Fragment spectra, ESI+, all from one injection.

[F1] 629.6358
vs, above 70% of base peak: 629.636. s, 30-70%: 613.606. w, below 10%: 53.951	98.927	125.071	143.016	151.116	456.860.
Reads as inorganic or metal-containing ion. RT 21.6 min.

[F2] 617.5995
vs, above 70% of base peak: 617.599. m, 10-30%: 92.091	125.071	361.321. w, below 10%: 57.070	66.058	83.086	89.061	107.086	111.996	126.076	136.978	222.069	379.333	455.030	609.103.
Small ions: 107.086 C8H11+, 89.061 C4H9O2+, 83.086 C6H11+, 57.070 C4H9+. Often a marker: 89.061 (polyethylene glycol unit); isomers are possible. RT 21.9 min.

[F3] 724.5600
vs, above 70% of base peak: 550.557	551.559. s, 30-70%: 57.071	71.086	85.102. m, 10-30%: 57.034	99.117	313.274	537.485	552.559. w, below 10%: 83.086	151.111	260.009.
Small ions: 99.117 C7H15+, 85.102 C6H13+, 83.086 C6H11+, 71.086 C5H11+, 57.071 C4H9+, 57.034 C3H5O+. RT 21.5 min.

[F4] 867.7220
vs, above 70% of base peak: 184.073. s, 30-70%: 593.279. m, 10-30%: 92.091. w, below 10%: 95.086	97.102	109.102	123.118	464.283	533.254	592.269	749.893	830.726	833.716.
Small ions: 97.102 C7H13+, 95.086 C7H11+. RT 21.8 min.

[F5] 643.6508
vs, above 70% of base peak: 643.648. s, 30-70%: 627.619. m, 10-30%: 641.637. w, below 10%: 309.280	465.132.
Reads as inorganic or metal-containing ion. RT 21.9 min.

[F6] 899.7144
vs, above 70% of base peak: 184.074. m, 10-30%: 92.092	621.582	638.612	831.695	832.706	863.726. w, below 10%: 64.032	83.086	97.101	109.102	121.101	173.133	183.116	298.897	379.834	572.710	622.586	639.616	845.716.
Small ions: 173.133 C13H17+, 121.101 C9H13+, 109.102 C8H13+, 97.101 C7H13+, 83.086 C6H11+. RT 21.6 min.

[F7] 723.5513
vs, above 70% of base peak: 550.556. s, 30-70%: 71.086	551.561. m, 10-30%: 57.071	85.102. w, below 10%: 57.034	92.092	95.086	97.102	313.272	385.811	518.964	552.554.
Small ions: 97.102 C7H13+, 95.086 C7H11+, 85.102 C6H13+, 71.086 C5H11+, 57.034 C3H5O+. RT 21.5 min.

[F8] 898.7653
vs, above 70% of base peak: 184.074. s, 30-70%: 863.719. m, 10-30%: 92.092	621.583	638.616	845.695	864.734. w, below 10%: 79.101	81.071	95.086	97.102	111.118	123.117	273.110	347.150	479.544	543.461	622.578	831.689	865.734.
Small ions: 123.117 C9H15+, 111.118 C8H15+, 97.102 C7H13+, 95.086 C7H11+, 81.071 C6H9+. RT 21.9 min.

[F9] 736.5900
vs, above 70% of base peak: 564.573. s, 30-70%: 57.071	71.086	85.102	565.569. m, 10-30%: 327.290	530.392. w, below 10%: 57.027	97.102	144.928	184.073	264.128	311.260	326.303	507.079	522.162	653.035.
Small ions: 97.102 C7H13+, 85.102 C6H13+, 71.086 C5H11+. RT 21.5 min.

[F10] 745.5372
vs, above 70% of base peak: 195.003 [C3H9NaO6P+]. s, 30-70%: 572.540. m, 10-30%: 57.071 [C4H9+]	71.086 [C5H11+]	184.074 [C9H12O4+•]. w, below 10%: 53.980	57.932	95.087 [C7H11+]	97.102 [C7H13+]	109.017	579.730.
Best ion formula, uncertain: C39H79NaO9P+. RT 21.6 min.

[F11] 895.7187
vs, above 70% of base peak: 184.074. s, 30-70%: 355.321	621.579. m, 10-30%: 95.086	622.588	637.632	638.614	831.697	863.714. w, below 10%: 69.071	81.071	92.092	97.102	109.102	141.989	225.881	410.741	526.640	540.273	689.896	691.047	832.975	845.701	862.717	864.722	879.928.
Small ions: 109.102 C8H13+, 97.102 C7H13+, 95.086 C7H11+, 81.071 C6H9+, 69.071 C5H9+. RT 21.6 min.

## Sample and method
Sample origin: Theonella swinhoei
MS platform: Q Exactive
Preparation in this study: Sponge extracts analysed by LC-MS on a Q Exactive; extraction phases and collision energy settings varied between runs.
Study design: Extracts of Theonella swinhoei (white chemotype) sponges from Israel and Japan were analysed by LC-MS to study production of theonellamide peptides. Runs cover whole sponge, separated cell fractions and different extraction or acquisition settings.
This injection: extract: 2-phase extraction
Data set: Theonella swinhoei (white chemotype)
